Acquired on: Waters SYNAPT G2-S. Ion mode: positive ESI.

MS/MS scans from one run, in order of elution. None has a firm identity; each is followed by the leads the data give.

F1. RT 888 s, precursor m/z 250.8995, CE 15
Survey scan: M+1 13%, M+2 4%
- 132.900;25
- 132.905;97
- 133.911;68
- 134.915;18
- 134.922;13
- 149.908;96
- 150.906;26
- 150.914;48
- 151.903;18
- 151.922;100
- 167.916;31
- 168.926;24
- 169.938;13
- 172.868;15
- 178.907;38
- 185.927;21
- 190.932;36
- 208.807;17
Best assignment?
Likely inorganic or metal-containing ion.

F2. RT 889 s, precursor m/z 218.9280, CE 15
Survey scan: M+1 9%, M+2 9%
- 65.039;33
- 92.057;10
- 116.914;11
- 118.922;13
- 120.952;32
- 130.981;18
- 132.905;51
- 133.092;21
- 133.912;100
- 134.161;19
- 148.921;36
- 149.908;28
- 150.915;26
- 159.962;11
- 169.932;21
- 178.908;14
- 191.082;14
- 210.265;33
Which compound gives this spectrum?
Losses from the precursor: H3PO4 to 120.952.

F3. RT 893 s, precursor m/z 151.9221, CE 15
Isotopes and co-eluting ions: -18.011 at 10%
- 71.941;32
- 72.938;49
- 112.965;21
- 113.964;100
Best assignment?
Likely inorganic or metal-containing ion. A better scan would help confirm this.

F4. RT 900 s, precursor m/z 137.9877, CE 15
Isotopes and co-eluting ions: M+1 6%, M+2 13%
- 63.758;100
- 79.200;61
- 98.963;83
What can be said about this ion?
Likely inorganic or metal-containing ion. A better scan would help confirm this.
